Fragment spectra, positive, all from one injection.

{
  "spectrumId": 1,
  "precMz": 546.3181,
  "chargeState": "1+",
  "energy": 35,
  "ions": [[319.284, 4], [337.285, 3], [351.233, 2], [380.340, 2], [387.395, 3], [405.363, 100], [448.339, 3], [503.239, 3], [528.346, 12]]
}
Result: Tentative composition C27H49NO8P+. This scan alone may not settle the call. RT = 5270 s

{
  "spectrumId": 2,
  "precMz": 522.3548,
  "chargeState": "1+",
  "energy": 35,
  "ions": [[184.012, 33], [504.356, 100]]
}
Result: Ion formula C26H53NO7P+; adduct and structure open. This scan alone may not settle the call. Much of the strong signal is not assigned to this ion. RT = 5378 s

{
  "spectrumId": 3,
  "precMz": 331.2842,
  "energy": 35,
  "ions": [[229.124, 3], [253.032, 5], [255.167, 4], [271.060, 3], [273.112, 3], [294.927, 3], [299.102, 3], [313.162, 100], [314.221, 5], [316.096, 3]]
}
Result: Tentative composition C19H39O4+. This scan alone may not settle the call. Much of the strong signal is not assigned to this ion. RT = 5427 s

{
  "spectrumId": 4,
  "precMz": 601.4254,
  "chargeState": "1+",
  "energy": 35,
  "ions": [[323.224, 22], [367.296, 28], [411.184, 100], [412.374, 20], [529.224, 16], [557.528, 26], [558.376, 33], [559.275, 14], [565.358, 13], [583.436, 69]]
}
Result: Tentative composition C40H57O4+. This scan alone may not settle the call. Much of the strong signal is not assigned to this ion. RT = 5640 s

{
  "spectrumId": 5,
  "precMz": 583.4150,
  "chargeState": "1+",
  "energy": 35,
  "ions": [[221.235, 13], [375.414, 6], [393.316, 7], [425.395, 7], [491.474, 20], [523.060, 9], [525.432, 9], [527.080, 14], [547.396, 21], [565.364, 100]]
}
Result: Tentative composition C40H55O3+. Another ion of the same compound would help confirm this. Much of the strong signal is not assigned to this ion. RT = 5639 s

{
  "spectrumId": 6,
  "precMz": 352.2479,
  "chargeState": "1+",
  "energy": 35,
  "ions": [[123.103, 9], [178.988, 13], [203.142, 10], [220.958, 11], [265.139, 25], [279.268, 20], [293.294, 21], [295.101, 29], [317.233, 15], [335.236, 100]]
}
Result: Tentative composition C20H34NO4+. Much of the strong signal is not assigned to this ion. RT = 5443 s

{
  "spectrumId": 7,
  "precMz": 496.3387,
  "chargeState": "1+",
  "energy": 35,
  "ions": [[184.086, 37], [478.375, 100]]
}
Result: Tentative composition C24H51NO7P+. This scan alone may not settle the call. Much of the strong signal is not assigned to this ion. RT = 5236 s

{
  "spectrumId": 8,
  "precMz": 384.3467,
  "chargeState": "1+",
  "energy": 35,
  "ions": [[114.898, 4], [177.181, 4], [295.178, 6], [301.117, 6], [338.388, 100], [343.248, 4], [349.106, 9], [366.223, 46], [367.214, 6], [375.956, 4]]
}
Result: Tentative composition C23H46NO3+. Much of the strong signal is not assigned to this ion. RT = 5328 s

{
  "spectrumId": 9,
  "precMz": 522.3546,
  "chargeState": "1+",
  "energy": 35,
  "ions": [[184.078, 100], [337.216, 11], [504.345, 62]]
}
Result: Ion formula C26H53NO7P+; adduct and structure open. Much of the strong signal is not assigned to this ion. RT = 5274 s

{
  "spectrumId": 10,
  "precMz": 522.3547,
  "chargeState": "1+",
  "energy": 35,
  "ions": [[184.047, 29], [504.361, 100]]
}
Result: Ion formula C26H53NO7P+; adduct and structure open. This scan alone may not settle the call. Much of the strong signal is not assigned to this ion. RT = 5373 s

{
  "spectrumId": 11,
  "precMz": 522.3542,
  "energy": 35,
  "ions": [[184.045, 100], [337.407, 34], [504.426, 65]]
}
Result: Tentative composition C26H53NO7P+. RT = 5252 s

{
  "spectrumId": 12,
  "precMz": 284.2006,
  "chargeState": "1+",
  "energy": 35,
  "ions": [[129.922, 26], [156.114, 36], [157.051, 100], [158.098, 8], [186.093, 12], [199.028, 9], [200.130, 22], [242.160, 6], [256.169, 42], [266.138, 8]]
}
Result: Neutral losses: C2H4 to 256.169. RT = 5252 s

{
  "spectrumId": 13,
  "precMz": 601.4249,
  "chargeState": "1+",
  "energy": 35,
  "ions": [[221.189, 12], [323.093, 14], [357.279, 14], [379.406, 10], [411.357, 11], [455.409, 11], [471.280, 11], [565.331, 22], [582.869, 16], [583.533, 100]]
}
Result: Tentative composition C40H57O4+. Much of the strong signal is not assigned to this ion. RT = 5496 s

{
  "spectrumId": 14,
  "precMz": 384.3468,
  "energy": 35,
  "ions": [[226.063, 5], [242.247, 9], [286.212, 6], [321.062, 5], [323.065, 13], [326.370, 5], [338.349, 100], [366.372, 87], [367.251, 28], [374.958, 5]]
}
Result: Tentative composition C23H46NO3+. Much of the strong signal is not assigned to this ion. RT = 5401 s

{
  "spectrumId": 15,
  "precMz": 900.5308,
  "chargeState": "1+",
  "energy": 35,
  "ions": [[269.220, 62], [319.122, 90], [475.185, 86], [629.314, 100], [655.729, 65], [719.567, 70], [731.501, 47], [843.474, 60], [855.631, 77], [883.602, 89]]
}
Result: Tentative composition C46H78NO16+. RT = 5558 s

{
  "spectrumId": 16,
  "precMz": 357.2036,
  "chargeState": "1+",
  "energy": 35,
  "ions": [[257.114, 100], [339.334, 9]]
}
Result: Tentative composition C20H30NaO4+. Confidence 0.57. RT = 5465 s.
Assigned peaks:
- m/z 257.114 C14H18NaO3+

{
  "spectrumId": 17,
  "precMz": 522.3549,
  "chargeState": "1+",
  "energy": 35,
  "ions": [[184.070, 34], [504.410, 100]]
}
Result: Tentative composition C26H53NO7P+. Much of the strong signal is not assigned to this ion. RT = 5400 s

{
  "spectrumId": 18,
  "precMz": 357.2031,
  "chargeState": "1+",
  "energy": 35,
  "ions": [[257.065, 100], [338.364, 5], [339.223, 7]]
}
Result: Tentative composition C20H30NaO4+. Another ion of the same compound would help confirm this. Much of the strong signal is not assigned to this ion. RT = 5443 s

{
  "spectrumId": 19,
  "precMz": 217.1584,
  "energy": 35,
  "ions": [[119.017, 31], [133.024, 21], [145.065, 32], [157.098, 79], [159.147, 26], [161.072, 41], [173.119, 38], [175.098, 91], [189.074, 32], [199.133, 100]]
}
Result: Tentative composition C15H21O+. Another ion of the same compound would help confirm this. Much of the strong signal is not assigned to this ion. RT = 5451 s

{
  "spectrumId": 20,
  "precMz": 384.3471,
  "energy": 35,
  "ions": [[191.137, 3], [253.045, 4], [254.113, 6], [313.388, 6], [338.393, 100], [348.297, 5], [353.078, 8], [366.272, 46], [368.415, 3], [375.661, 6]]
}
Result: Tentative composition C23H46NO3+. Much of the strong signal is not assigned to this ion. RT = 5357 s

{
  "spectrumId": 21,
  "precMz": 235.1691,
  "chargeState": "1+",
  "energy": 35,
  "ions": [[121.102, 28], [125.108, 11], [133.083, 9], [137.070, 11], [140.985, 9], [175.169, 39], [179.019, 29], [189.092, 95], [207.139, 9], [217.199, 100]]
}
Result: Tentative composition C15H23O2+. This scan alone may not settle the call. Much of the strong signal is not assigned to this ion. RT = 5443 s

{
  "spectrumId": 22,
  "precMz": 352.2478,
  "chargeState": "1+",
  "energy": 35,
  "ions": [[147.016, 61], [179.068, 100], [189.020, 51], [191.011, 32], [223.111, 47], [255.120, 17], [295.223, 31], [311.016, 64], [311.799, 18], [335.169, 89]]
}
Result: Tentative composition C20H34NO4+. Much of the strong signal is not assigned to this ion. RT = 5465 s

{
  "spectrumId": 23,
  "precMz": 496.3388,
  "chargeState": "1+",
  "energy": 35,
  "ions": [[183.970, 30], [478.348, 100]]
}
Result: Tentative composition C24H51NO7P+. This scan alone may not settle the call. Much of the strong signal is not assigned to this ion. RT = 5238 s

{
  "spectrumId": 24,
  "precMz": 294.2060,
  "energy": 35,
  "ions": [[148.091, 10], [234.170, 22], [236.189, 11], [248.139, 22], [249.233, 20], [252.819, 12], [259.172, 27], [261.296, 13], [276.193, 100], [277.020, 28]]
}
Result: Tentative composition C17H28NO3+. RT = 5272 s

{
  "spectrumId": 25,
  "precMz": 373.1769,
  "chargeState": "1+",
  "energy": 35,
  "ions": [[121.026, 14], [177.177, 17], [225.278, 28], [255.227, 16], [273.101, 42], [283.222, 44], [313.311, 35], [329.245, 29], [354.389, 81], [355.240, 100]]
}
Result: Tentative composition C20H30KO4+. Another ion of the same compound would help confirm this. Much of the strong signal is not assigned to this ion. RT = 5444 s

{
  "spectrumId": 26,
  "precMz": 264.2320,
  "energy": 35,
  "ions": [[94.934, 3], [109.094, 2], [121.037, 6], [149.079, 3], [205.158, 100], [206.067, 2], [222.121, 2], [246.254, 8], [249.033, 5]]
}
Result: Tentative composition C17H30NO+. Confidence 0.68. RT = 5659 s.
Assigned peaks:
- m/z 205.158 C14H21O+ (loss of C3H9N)

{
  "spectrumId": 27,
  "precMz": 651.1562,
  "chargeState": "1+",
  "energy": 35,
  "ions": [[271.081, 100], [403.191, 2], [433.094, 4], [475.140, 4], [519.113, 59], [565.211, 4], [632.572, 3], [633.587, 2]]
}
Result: Neutral losses: C5H8O4 to 519.113. Candidate ion formulas, none certain: C29H31O17+ (70% of fragment height). Top candidate: [M+H]+ of C29H30O17. Under C29H31O17+: main product ions: 519.113 C24H23O13+, 271.081 C12H15O7+. RT = 5591 s

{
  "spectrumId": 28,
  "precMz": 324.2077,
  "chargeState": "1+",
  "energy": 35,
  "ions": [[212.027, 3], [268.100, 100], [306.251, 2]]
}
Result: Tentative composition C20H26N3O+. This scan alone may not settle the call. Much of the strong signal is not assigned to this ion. RT = 5392 s

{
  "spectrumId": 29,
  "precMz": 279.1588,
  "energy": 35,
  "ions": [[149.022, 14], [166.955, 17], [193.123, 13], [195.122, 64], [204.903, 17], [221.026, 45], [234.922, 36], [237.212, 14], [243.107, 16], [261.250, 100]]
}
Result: Tentative composition C16H23O4+. Much of the strong signal is not assigned to this ion. RT = 5457 s

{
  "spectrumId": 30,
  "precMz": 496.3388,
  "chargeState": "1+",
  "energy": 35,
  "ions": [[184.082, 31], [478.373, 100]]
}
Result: Tentative composition C24H51NO7P+. This scan alone may not settle the call. Much of the strong signal is not assigned to this ion. RT = 5241 s

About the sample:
Listed for the study as a whole: Petroselinum crispum, blank sample
Mass spectrometer: LTQ-FT (Thermo Fisher Scientific)
Run details: organism: Petroselinum crispum; treatment: greenhouse grown; cultivar: Paramount; tissue: shoot
Study: LC-MS analysis of parsley
Accession: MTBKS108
